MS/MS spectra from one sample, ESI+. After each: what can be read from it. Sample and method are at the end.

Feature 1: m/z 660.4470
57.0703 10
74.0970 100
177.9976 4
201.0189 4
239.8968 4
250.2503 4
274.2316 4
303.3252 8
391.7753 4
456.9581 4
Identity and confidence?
Fragments with one fitting formula: 74.0970 C4H12N+, 57.0703 C4H9+. Retention 13.4 min.

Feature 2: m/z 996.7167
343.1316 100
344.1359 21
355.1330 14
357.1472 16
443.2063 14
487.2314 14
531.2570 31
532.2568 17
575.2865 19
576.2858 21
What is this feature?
Unknown. Retention 14.0 min.

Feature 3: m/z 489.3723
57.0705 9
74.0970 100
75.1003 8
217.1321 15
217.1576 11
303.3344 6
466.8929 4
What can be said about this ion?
Ranked ion formulas (unconfirmed): C26H53N2O4S+ (score 0.18, explains 61%). Fragments with one fitting formula: 74.0970 C4H12N+, 57.0705 C4H9+. Retention 12.4 min.

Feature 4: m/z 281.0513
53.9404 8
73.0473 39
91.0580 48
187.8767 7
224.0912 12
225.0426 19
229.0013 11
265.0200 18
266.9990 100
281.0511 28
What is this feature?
Likely siloxane background ion. Estimated probability 0.95. Retention 14.1 min.

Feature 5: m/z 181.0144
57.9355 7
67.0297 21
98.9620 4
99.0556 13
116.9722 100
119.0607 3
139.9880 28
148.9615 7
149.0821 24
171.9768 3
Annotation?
Likely nickel adduct ion: NiC6H9N3+. Estimated probability 0.63. Retention 12.7 min.

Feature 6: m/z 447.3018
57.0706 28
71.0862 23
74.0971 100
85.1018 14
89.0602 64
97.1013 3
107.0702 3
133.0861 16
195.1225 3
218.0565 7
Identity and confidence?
Fragments with one fitting formula: 89.0602 C4H9O2+, 74.0971 C4H12N+, 71.0862 C5H11+. Commonly read as 89.0602 (polyethylene glycol unit), though other structures fit. Retention 12.0 min.

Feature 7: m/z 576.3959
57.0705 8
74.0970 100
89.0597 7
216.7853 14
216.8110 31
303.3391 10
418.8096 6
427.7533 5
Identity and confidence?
Fragments with one fitting formula: 89.0597 C4H9O2+, 74.0970 C4H12N+, 57.0705 C4H9+. Retention 12.9 min.

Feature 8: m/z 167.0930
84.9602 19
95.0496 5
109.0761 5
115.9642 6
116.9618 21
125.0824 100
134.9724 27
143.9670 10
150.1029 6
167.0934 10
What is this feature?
Tentative composition C7H11N4O+. The call may need more than this one scan. Estimated probability 0.74. Retention 14.1 min.

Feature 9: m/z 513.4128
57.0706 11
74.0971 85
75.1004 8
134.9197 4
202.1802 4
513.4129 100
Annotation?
Composition C28H58NaO6+; not identified further. Another ion of the same compound would help confirm this. Retention 12.0 min.

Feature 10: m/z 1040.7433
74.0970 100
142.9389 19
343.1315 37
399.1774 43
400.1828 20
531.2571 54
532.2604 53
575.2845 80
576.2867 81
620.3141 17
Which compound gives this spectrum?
Fragments with one fitting formula: 74.0970 C4H12N+. Retention 13.9 min.

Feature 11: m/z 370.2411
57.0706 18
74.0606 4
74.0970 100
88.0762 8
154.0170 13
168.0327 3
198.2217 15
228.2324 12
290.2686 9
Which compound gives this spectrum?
Ranked ion formulas (unconfirmed): C20H36NO3S+ (score 0.76, explains 61%). The first would be C20H35NO3S as [M+H]+. If C20H36NO3S+: main product ions: 228.2324 C14H30NO+, 198.2217 C13H28N+, 88.0762 C4H10NO+, 74.0970 C4H12N+, 74.0606 C3H8NO+, 57.0706 C4H9+. Retention 12.2 min.

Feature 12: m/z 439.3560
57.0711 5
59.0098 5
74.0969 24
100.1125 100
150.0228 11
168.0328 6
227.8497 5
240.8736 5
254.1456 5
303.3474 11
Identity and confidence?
Fragments with one fitting formula: 100.1125 C6H14N+, 74.0969 C4H12N+. Retention 12.6 min.

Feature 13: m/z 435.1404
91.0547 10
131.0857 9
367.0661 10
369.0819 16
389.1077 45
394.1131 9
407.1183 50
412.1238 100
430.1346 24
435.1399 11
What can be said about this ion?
Fragments with one fitting formula: 131.0857 C10H11+, 91.0547 C7H7+. Retention 14.0 min.

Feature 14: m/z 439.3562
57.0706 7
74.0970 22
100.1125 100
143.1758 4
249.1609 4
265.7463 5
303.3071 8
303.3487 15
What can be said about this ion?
Fragments with one fitting formula: 100.1125 C6H14N+, 74.0970 C4H12N+. Retention 13.3 min.

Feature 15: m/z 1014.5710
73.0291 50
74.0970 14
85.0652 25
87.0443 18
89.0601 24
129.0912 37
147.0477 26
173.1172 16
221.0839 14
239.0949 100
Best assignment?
Fragments with one fitting formula: 129.0912 C7H13O2+, 85.0652 C5H9O+, 73.0291 C3H5O2+. Retention 13.3 min.

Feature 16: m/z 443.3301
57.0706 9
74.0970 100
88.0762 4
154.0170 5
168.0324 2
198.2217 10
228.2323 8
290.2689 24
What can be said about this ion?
Ranked ion formulas (unconfirmed): C24H47N2O3S+ (score 0.12, explains 54%). Fragments with one fitting formula: 74.0970 C4H12N+. Retention 12.1 min.

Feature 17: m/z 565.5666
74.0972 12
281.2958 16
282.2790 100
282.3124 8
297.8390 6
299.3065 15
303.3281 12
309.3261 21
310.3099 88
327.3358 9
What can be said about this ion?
Tentative composition C36H73N2O2+. The call may need more than this one scan. Retention 13.1 min.

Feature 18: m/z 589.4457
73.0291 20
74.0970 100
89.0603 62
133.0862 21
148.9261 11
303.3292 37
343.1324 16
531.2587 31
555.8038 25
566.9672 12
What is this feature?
Fragments with one fitting formula: 133.0862 C6H13O3+, 89.0603 C4H9O2+, 74.0970 C4H12N+. Commonly read as 133.0862 (polyethylene glycol unit), 89.0603 (polyethylene glycol unit), though other structures fit. Retention 14.0 min.

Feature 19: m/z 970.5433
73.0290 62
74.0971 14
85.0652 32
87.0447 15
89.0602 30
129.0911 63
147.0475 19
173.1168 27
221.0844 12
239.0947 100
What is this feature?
Fragments with one fitting formula: 129.0911 C7H13O2+, 85.0652 C5H9O+, 73.0290 C3H5O2+. Retention 13.4 min.

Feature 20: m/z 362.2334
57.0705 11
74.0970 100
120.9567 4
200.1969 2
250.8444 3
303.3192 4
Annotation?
Ranked ion formulas (unconfirmed): C21H32NO4+ (score 0.39, explains 65%). Fragments with one fitting formula: 74.0970 C4H12N+, 57.0705 C4H9+. Retention 12.7 min.

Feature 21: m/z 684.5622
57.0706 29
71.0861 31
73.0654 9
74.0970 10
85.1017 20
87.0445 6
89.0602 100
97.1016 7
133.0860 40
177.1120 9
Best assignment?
[M+NH4]+ of C36H74O10; a weak lead is CCCCCCCCCCCCCCCCCCOCCOCCOCCOCCOCCOCCOCCOCCOCCO or something close to it. Class: Organooxygen compounds. Estimated probability 0.55. Retention 11.9 min.
Possible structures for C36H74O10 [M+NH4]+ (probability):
CCCCCCCCCCCCCCCCCCOCCOCCOCCOCCOCCOCCOCCOCCOCCO: 55%
not listed: 45%

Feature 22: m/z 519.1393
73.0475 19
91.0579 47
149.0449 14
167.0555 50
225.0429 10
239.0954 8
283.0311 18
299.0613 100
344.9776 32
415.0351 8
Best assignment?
Likely siloxane background ion. Estimated probability 0.95. Retention 14.0 min.

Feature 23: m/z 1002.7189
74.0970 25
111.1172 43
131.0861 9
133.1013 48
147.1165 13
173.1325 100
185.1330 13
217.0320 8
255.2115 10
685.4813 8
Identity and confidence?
Fragments with one fitting formula: 133.1013 C10H13+, 111.1172 C8H15+, 74.0970 C4H12N+. Retention 13.2 min.

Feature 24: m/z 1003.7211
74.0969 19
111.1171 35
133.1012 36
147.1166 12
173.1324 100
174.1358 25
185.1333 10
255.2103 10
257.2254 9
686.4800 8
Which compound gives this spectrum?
Fragments with one fitting formula: 133.1012 C10H13+, 111.1171 C8H15+, 74.0969 C4H12N+. Retention 13.4 min.

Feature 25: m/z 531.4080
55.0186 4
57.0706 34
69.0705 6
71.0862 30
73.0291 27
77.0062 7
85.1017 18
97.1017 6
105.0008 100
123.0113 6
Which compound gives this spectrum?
Fragment formulas: 105.0008 C3H5O2S+, 85.1017 C6H13+, 77.0062 C2H5OS+, 73.0291 C3H5O2+, 71.0862 C5H11+, 57.0706 C4H9+. Likely CCCCCCCCCCCCOC(=O)CCSCCC(=O)OCCCCCCC(O)CCCCC or a close isomer (C30H58O5S, [M+H]+). Estimated probability 0.87. Retention 12.5 min.
Possible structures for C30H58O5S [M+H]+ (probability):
Didodecyl 3,3'-sulphinylbispropionate, CCCCCCCCCCCCOC(=O)CC[S+]([O-])CCC(=O)OCCCCCCCCCCCC: 30%
CCCCCCCCCCCCOC(=O)CCSCCC(=O)OCCCCCCC(O)CCCCC: 5%
CCCCCCCCCCCCOC(=O)CCSCC(O)C(=O)OCCCCCCCCCCCC: 4%
CC(C)CCCCCCCCCOC(=O)CC[S+]([O-])CCC(=O)OCCCCCCCCCC(C)C (in silico): 3%
CCCCCCCCCCCCOC(=O)CCSCCC(=O)OCCCCCCCCCCCCO (in silico): 3%
not listed: 55%

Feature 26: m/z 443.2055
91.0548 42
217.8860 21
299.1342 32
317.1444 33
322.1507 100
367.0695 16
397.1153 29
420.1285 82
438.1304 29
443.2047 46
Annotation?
Fragments with one fitting formula: 91.0548 C7H7+. Commonly read as 91.0548 (benzyl or tropylium), though other structures fit. Retention 14.0 min.

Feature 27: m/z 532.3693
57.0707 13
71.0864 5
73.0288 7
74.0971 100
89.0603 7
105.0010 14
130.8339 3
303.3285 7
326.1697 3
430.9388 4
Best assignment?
Fragments with one fitting formula: 89.0603 C4H9O2+, 74.0971 C4H12N+, 73.0288 C3H5O2+. Retention 12.6 min.

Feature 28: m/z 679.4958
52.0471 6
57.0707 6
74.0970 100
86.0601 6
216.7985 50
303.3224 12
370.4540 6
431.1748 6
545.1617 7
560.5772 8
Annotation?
Fragments with one fitting formula: 86.0601 C4H8NO+, 74.0970 C4H12N+. Retention 13.0 min.

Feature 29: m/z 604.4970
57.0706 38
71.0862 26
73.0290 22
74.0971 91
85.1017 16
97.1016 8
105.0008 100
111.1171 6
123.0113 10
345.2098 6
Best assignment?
Assigned ions: 105.0008 C3H5O2S+, 71.0862 C5H11+, 57.0706 C4H9+. Tentative composition C34H70NO5S+. Estimated probability 0.64. Retention 12.5 min.

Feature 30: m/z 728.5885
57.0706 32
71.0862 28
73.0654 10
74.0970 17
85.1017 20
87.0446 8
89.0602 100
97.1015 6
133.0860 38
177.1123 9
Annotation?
Peaks explained: 85.1017 C6H13+, 71.0862 C5H11+, 57.0706 C4H9+. [M+NH4]+ of C38H78O11; a weak lead is CCCCCCCCCCCCCCCCCCOCCOCCOCCOCCOCCOCCOCCOCCOCCOCCO or something close to it. Class: Organooxygen compounds. Estimated probability 0.69. Retention 11.8 min.
Possible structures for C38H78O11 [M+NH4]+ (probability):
CCCCCCCCCCCCCCCCCCOCCOCCOCCOCCOCCOCCOCCOCCOCCOCCO: 69%
not listed: 31%

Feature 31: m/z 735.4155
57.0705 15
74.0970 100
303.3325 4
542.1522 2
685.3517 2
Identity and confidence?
Fragments with one fitting formula: 74.0970 C4H12N+, 57.0705 C4H9+. Retention 12.7 min.

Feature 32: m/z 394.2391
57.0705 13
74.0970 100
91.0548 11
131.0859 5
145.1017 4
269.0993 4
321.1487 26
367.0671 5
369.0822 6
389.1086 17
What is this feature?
Fragments with one fitting formula: 91.0548 C7H7+, 74.0970 C4H12N+, 57.0705 C4H9+. Retention 14.0 min.

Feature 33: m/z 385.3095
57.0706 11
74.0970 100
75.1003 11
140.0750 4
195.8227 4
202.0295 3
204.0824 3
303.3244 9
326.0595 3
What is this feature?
Fragments with one fitting formula: 74.0970 C4H12N+, 57.0706 C4H9+. Retention 13.3 min.

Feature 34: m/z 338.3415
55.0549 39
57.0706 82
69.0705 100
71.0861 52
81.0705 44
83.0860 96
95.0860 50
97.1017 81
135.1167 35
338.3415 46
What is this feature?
Fragment formulas: 83.0860 C6H11+, 69.0705 C5H9+, 57.0706 C4H9+. Ion C22H44NO+, likely [M+H]+ of C22H43NO; structure open. Class: Fatty Acyls. Estimated probability 0.92. Retention 12.7 min.

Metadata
MS platform: Q Exactive HF
Preparation in this study: Culture supernatant extracted by solid phase extraction (PPL); untargeted LC-MS/MS on Q Exactive HF.
Extract: solid phase extraction (PPL)
Run type: medium control
Data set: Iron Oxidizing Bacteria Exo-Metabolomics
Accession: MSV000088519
